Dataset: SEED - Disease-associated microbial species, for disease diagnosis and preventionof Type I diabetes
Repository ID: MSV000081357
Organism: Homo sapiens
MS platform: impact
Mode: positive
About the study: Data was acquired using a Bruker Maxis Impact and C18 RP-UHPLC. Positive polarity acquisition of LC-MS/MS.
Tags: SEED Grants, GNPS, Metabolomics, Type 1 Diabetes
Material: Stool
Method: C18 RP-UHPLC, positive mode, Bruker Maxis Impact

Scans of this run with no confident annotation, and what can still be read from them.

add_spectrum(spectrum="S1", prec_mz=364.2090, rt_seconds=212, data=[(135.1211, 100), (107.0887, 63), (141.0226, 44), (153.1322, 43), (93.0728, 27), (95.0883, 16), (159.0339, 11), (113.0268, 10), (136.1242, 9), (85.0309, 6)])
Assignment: Ion formula probably C18H31NNaO5+. This ion alone may not settle the call. Much of the strong signal is not assigned to this ion.

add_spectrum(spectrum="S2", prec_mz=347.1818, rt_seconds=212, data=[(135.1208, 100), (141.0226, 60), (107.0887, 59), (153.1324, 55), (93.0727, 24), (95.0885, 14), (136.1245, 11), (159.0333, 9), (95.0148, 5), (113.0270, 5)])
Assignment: Ion formula probably C18H28NaO5+. This ion alone may not settle the call. Much of the strong signal is not assigned to this ion.

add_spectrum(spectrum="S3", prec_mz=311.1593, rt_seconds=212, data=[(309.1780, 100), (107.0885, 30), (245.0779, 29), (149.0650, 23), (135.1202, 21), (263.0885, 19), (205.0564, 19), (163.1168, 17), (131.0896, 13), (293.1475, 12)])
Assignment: Ion formula probably C13H24N2NaO5+. This ion alone may not settle the call. Much of the strong signal is not assigned to this ion.

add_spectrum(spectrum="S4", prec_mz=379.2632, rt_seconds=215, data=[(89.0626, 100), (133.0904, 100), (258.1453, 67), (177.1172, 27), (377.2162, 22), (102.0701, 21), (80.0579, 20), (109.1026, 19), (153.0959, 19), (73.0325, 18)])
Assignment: Low-mass fragments fit 109.1026 C8H13+.

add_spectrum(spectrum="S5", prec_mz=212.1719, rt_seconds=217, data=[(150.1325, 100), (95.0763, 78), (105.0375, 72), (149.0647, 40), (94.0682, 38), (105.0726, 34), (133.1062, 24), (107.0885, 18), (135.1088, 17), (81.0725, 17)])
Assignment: Unassigned.

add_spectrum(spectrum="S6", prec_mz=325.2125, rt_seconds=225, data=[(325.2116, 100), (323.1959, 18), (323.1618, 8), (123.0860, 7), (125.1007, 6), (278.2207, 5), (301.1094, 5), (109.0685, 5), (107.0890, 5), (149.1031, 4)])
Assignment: Ion formula probably C17H29N2O4+. This ion alone may not settle the call.

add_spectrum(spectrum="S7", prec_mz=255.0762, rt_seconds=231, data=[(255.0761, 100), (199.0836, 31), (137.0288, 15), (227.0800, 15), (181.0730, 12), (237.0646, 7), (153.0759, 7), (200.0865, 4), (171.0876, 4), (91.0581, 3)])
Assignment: Precursor loses H2O to 237.0646, CO to 227.0800.

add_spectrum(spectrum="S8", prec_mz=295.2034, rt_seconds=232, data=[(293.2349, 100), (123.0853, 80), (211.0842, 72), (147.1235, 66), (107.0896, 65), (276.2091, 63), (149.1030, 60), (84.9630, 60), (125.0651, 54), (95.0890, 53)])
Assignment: Low-mass fragments fit 147.1235 C5H15N4O+.

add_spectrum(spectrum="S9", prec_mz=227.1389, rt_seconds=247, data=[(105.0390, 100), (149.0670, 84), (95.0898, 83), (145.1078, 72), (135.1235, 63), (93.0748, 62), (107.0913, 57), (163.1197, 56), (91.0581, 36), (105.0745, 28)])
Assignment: Ion formula probably C11H19N2O3+. This spectrum alone may not be enough to confirm it. Much of the strong signal is not assigned to this ion.

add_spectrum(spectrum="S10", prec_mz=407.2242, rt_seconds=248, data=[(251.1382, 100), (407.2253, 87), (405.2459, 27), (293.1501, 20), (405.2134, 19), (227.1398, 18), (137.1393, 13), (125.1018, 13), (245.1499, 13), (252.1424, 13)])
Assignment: Unknown.

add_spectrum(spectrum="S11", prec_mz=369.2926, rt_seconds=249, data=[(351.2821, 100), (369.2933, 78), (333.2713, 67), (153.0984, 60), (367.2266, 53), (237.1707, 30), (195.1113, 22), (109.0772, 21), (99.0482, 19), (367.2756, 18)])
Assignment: Precursor loses H2O to 351.2821, 2 H2O to 333.2713. Low-mass fragments fit 109.0772 C6H9N2+.

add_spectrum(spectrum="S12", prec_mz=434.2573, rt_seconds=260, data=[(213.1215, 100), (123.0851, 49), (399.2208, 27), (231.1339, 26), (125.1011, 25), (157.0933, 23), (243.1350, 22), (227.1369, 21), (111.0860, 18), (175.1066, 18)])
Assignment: Precursor loses H2O + NH3 to 399.2208.

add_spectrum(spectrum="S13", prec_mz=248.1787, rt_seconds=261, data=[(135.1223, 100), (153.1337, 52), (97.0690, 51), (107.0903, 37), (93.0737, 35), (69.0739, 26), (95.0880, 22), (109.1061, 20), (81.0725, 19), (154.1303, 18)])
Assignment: No confident match or formula.

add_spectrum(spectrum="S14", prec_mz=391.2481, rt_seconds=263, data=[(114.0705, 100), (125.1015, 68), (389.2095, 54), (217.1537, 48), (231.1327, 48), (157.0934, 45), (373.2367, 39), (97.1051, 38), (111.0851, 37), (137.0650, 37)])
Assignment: Precursor loses H2O to 373.2367.

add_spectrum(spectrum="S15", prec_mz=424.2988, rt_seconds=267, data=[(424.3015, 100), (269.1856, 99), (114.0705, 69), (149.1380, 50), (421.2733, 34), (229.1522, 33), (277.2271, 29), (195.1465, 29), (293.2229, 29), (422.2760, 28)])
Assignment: Ion formula probably C23H42N3O2S+. Much of the strong signal is not assigned to this ion.

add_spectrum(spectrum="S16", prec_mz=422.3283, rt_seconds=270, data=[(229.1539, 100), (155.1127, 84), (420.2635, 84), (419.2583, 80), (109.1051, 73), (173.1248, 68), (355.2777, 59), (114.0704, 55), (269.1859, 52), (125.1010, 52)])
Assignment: Ion formula probably C25H44NO4+.

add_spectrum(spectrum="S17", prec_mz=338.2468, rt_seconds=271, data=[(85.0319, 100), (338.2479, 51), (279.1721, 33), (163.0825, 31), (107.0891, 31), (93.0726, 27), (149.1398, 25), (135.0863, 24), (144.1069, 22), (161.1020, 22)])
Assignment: Precursor loses C3H9N to 279.1721. Low-mass fragments fit 149.1398 C5H17N4O+.

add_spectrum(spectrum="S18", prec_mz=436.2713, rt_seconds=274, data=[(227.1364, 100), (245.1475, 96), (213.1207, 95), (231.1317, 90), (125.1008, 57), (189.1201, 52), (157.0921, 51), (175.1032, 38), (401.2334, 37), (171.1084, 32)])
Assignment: Precursor loses H2O + NH3 to 401.2334. Ranked ion formulas (unconfirmed): C21H42NO6S+ 0.16.

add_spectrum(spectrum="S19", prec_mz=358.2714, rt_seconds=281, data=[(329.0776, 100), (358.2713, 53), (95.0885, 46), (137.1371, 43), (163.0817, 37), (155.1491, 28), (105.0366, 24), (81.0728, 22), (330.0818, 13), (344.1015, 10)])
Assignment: Ion formula probably C21H37NNaO2+. This ion alone may not settle the call. Much of the strong signal is not assigned to this ion.

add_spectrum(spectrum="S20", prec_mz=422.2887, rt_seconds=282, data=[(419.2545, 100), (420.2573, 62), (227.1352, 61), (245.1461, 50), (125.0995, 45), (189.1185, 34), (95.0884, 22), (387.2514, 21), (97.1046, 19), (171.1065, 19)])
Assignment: Precursor loses H2O + NH3 to 387.2514.

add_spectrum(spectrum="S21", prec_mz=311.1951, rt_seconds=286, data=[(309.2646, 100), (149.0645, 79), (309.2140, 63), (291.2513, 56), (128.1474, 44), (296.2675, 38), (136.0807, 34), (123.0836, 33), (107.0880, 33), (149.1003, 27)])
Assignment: Ion formula probably C16H27N2O4+. This spectrum alone may not be enough to confirm it. Much of the strong signal is not assigned to this ion.

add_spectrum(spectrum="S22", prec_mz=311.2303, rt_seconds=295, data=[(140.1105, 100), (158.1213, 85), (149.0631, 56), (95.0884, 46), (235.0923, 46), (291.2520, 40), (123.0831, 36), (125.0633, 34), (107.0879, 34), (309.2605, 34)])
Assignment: Unknown.

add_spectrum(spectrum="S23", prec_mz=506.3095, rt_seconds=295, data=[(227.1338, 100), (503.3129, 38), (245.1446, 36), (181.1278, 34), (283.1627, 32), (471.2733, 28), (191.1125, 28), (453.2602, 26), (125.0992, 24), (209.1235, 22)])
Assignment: Precursor loses H2O + NH3 to 471.2733.

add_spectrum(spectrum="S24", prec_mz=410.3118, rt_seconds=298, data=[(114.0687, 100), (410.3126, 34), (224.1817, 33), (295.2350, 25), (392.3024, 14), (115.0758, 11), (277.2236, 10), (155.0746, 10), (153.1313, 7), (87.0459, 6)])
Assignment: Precursor loses H2O to 392.3024. Low-mass fragments fit 87.0459 C4H7O2+.

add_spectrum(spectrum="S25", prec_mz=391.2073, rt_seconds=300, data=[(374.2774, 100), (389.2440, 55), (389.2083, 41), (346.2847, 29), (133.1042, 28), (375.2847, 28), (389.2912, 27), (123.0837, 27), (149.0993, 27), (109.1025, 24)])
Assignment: Low-mass fragments fit 109.1025 C8H13+.

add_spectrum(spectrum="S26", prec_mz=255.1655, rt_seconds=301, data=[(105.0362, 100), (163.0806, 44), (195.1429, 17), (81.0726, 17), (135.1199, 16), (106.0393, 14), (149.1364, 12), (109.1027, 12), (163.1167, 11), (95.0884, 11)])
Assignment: Precursor loses C2H4O2 to 195.1429. Low-mass fragments fit 109.1027 C8H13+.

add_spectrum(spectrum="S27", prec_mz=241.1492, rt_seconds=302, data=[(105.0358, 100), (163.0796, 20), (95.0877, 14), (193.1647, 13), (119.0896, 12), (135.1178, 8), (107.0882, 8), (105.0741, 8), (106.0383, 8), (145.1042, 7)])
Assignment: Low-mass fragments fit 135.1178 C10H15+.

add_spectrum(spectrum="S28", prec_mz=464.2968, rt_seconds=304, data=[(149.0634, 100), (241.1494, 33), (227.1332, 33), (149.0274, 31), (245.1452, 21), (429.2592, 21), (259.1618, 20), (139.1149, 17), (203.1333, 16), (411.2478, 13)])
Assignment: Precursor loses H2O + NH3 to 429.2592.

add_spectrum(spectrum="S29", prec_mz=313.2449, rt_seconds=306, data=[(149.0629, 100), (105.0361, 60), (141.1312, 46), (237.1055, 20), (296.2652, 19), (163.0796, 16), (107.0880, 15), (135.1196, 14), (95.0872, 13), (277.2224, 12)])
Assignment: Precursor loses 2 H2O to 277.2224. Low-mass fragments fit 95.0872 C7H11+.

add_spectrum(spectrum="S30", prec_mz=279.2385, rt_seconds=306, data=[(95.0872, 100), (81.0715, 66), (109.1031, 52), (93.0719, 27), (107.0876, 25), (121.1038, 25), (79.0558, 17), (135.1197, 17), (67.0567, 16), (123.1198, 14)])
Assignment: Low-mass fragments fit 79.0558 C6H7+.
